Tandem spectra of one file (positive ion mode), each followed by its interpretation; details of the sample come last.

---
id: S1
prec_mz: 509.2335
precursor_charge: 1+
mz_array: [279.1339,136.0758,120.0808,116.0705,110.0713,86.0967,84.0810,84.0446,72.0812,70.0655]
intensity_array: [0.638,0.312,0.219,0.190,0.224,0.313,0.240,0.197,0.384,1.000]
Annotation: By mass alone: 116.0705 C5H10NO2+, 86.0967 C5H12N+, 84.0810 C5H10N+, 84.0446 C4H6NO+, 72.0812 C4H10N+, 70.0655 C4H8N+. RT 1.4 min.

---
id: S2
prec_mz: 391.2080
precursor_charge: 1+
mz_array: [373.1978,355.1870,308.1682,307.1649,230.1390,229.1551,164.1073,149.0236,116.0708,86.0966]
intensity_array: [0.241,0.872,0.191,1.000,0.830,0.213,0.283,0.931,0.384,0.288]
assignment: ["C17H29N2O7+ (H2O lost)","C17H27N2O6+ (2 H2O lost)",null,"C16H23N2O4+ (CH8O4 lost)","C11H20NO4+","C11H21N2O3+","C10H14NO+","C8H5O3+","C5H10NO2+","C5H12N+"]
Annotation: Ion C17H31N2O8+, likely [M+H]+ of C17H30N2O8; structure open. Class: Carboxylic acids and derivatives. This scan alone may not settle the call. Confidence 0.90. RT 1.4 min.
Chance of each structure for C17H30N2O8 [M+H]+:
CC(C)CC(NCC(=O)C(O)C(O)C(O)CO)C(=O)N1CCCC1C(=O)O (in silico) (0.13)
other (0.87)

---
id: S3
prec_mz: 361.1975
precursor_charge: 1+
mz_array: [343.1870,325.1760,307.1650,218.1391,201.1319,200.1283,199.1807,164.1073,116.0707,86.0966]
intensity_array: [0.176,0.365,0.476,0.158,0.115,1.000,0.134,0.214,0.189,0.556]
assignment: ["C16H27N2O6+ (H2O lost)","C16H25N2O5+ (2 H2O lost)","C16H23N2O4+ (3 H2O lost)","C10H20NO4+",null,"C10H18NO3+","C11H23N2O+","C10H14NO+","C5H10NO2+","C5H12N+"]
Annotation: Ion C16H29N2O7+, likely [M+H]+ of C16H28N2O7; structure open. Class: Carboxylic acids and derivatives. Confidence 0.90. RT 1.4 min.

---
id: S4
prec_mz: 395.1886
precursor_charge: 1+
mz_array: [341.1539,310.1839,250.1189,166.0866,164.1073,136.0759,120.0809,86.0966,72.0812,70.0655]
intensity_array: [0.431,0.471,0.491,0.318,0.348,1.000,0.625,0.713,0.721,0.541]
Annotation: By mass alone: 86.0966 C5H12N+, 72.0812 C4H10N+, 70.0655 C4H8N+. RT 1.4 min.

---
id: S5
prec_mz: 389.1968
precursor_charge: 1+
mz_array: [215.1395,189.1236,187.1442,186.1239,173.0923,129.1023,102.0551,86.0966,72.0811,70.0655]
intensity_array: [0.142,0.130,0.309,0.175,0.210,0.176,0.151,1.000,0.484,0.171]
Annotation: By mass alone: 102.0551 C4H8NO2+, 86.0966 C5H12N+, 72.0811 C4H10N+, 70.0655 C4H8N+. RT 1.4 min.

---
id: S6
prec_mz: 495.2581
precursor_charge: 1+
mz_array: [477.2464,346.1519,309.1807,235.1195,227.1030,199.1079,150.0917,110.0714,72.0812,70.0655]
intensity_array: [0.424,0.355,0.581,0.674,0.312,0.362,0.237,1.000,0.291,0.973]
assignment: ["C22H33N6O6+ (H2O lost)","C16H20N5O4+","C16H25N2O4+","C11H15N4O2+",null,"C9H15N2O3+","C9H12NO+","C5H8N3+","C4H10N+","C4H8N+"]
Annotation: Ion C22H35N6O7+, likely [M+H]+ of C22H34N6O7; structure open. Confidence 0.86. RT 1.5 min.
Chance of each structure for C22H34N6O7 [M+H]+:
CCC(C)C(NC(=O)C(CCC(=O)O)NC(=O)C1CCCN1C(=O)C(N)Cc1cnc[nH]1)C(=O)O (in silico) (0.07)
CC(C)CC(NC(=O)C(CCC(=O)O)NC(=O)C1CCCN1C(=O)C(N)Cc1cnc[nH]1)C(=O)O (in silico) (0.06)
other (0.87)

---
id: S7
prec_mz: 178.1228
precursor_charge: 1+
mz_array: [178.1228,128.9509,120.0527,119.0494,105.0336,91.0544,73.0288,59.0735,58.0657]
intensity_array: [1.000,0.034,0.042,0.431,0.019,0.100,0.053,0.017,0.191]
assignment: ["precursor",null,null,"C8H7O+ (*CC(=O)c1ccccc1)","C7H5O+ benzoyl","C7H7+ (C4H9NO lost)",null,null,"C3H8N+ dimethyliminium"]
Annotation: [M]+ of C11H16NO, probably trimethyl(phenacyl)azanium, C[N+](C)(C)CC(=O)c1ccccc1. Confidence 0.76. RT 1.5 min.
Chance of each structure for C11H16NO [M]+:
trimethyl(phenacyl)azanium, C[N+](C)(C)CC(=O)c1ccccc1 (0.76)
other (0.24)

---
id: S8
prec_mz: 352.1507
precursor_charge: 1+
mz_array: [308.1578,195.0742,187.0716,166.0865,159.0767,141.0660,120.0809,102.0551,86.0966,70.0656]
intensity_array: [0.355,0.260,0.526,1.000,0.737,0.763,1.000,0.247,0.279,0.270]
assignment: [null,null,"C7H11N2O4+","C9H12NO2+","C6H11N2O3+","C6H9N2O2+",null,"C4H8NO2+","C5H12N+","C4H8N+"]
Annotation: Tentatively Gly-Glu-Phe, NCC(=O)NC(CCC(=O)O)C(=O)NC(Cc1ccccc1)C(=O)O or a related isomer (C16H21N3O6, [M+H]+). Class: Carboxylic acids and derivatives. Confidence 0.65. RT 1.5 min.
Chance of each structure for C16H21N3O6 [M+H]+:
Gly-Glu-Phe, NCC(=O)NC(CCC(=O)O)C(=O)NC(Cc1ccccc1)C(=O)O (0.65)
Glu-Gly-Phe, NC(CCC(=O)O)C(=O)NCC(=O)NC(Cc1ccccc1)C(=O)O (0.04)
other (0.31)

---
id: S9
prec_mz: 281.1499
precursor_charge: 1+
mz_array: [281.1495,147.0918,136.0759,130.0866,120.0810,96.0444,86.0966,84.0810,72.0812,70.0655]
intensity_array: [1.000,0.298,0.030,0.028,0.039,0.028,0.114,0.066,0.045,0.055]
assignment: ["precursor","C9H11N2+","C8H10NO+","C6H12NO2+",null,"C5H6NO+","C5H12N+","C5H10N+","C4H10N+","C4H8N+"]
Annotation: Tentative composition C14H21N2O4+. Confidence 0.82. RT 1.5 min.

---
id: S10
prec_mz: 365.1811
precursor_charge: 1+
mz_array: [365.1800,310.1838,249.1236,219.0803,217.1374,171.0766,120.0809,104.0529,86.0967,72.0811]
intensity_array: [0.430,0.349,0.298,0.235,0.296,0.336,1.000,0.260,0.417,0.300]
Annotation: By mass alone: 86.0967 C5H12N+, 72.0811 C4H10N+. RT 1.5 min.

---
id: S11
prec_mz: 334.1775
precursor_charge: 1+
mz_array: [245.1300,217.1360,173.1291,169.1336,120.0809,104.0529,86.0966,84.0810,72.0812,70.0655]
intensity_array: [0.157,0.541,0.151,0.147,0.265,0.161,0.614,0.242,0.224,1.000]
assignment: ["C14H17N2O2+ (C3H7NO2 lost)",null,"C8H17N2O2+","C9H17N2O+",null,null,"C5H12N+","C5H10N+","C4H10N+","C4H8N+"]
Annotation: Tentative composition C17H24N3O4+. Confidence 0.64. RT 1.5 min.

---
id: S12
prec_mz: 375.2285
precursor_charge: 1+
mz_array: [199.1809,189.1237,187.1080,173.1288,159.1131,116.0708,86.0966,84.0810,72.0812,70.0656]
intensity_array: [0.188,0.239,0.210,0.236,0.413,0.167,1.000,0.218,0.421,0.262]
assignment: ["C11H23N2O+","C8H17N2O3+","C8H15N2O3+","C8H17N2O2+","C7H15N2O2+","C5H10NO2+","C5H12N+","C5H10N+","C4H10N+","C4H8N+"]
Annotation: Tentative composition C21H31N2O4+. Confidence 0.55. RT 1.5 min.

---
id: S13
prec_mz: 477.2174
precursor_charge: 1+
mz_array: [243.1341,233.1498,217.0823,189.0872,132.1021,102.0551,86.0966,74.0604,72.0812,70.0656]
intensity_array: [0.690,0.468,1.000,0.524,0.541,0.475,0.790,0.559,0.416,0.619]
assignment: ["C11H19N2O4+","C10H21N2O4+","C8H13N2O5+","C7H13N2O4+","C6H14NO2+","C4H8NO2+","C5H12N+","C3H8NO+","C4H10N+","C4H8N+"]
Annotation: Tentative composition C19H33N4O10+. Confidence 0.65. RT 1.5 min.

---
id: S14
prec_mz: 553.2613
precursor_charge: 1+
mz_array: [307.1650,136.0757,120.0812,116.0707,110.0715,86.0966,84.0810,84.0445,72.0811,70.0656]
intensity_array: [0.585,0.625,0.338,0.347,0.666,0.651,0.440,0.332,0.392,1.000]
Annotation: By mass alone: 116.0707 C5H10NO2+, 86.0966 C5H12N+, 84.0810 C5H10N+, 84.0445 C4H6NO+, 72.0811 C4H10N+, 70.0656 C4H8N+. RT 1.5 min.

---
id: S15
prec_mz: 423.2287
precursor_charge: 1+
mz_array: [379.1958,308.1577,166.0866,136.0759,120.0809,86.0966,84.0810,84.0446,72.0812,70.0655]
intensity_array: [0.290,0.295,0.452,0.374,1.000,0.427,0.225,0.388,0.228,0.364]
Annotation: By mass alone: 86.0966 C5H12N+, 84.0810 C5H10N+, 84.0446 C4H6NO+, 72.0812 C4H10N+, 70.0655 C4H8N+. RT 1.5 min.

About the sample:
Organism or sample type: Mus musculus
Instrument: Q Exactive
Strain: C57BL/6N
Material: feces
Method: C18 UHPLC, Q Exactive, positive mode
Dataset: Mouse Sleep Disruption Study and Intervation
Tags: Sleep Disruption
MassIVE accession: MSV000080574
